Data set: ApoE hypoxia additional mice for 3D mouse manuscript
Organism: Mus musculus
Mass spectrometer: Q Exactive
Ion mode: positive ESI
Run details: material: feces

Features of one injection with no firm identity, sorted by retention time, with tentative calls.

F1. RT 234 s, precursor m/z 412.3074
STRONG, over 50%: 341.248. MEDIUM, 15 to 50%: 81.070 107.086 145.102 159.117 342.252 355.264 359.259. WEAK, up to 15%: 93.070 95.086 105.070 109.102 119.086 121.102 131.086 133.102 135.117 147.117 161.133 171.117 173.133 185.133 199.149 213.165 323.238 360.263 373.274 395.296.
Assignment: Tentatively Norcholic acid, CC(CC(=O)O)C1CCC2C3C(O)CC4CC(O)CCC4(C)C3CC(O)C12C (C23H38O5, [M+NH4]+).
Assigned peaks: m/z 81.070 C6H9+; m/z 93.070 C7H9+; m/z 95.086 C7H11+; m/z 105.070 C8H9+; m/z 107.086 C8H11+; m/z 109.102 C8H13+; m/z 119.086 C9H11+; m/z 121.102 C9H13+; m/z 131.086 C10H11+; m/z 133.102 C10H13+; m/z 135.117 C10H15+; m/z 145.102 C11H13+; m/z 147.117 C11H15+; m/z 159.117 C12H15+; m/z 161.133 C12H17+; m/z 171.117 C13H15+; m/z 173.133 C13H17+; m/z 185.133 C14H17+; m/z 199.149 C15H19+; m/z 213.165 C16H21+; m/z 323.238 C23H31O+ (loss of H11NO4); m/z 341.248 C23H33O2+ (loss of H9NO3); m/z 359.259 C23H35O3+ (loss of 2 H2O + NH3)
Candidates for C23H38O5 [M+NH4]+, with the chance of each: Norcholic acid, CC(CC(=O)O)C1CCC2C3C(O)CC4CC(O)CCC4(C)C3CC(O)C12C 0.51; CC(CCC(=O)O)C1CCC2C1C(O)CC1C2C(O)CC2CC(O)CCC21C 0.08; CC(CCC(=O)O)C1CCC2C3C(O)CC4CC(O)CCC4C3CC(O)C12C 0.05; Noravicholic acid, CC(CC(=O)O)C1C(O)CC2C3C(O)CC4CC(O)CCC4(C)C3CCC21C 0.04; CC(CCC(=O)O)C1C(O)CC2C1CCC1C2C(O)CC2CC(O)CCC21C 0.04; not listed 0.28

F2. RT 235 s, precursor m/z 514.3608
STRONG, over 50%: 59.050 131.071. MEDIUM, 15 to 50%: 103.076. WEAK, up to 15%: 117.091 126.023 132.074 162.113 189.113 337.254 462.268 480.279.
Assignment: Ion formula probably C24H52NO10+.
Assigned peaks: m/z 59.050 C3H7O+; m/z 103.076 C5H11O2+; m/z 117.091 C6H13O2+; m/z 131.071 C6H11O3+; m/z 162.113 C7H16NO3+; m/z 189.113 C9H17O4+

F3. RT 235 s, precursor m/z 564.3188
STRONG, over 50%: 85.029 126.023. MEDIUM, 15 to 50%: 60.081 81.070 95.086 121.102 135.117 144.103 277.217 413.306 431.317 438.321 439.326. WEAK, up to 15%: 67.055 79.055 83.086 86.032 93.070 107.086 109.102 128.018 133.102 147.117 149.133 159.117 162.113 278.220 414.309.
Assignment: Ion formula probably C27H50NO9S+. A better scan would help confirm this.
Assigned peaks: m/z 67.055 C5H7+; m/z 79.055 C6H7+; m/z 81.070 C6H9+; m/z 83.086 C6H11+; m/z 85.029 C4H5O2+; m/z 93.070 C7H9+; m/z 95.086 C7H11+; m/z 107.086 C8H11+; m/z 109.102 C8H13+; m/z 121.102 C9H13+; m/z 133.102 C10H13+; m/z 135.117 C10H15+; m/z 147.117 C11H15+; m/z 149.133 C11H17+; m/z 159.117 C12H15+; m/z 162.113 C7H16NO3+; m/z 277.217 C18H29O2+; m/z 438.321 C25H44NO5+; m/z 439.326 C26H47O3S+
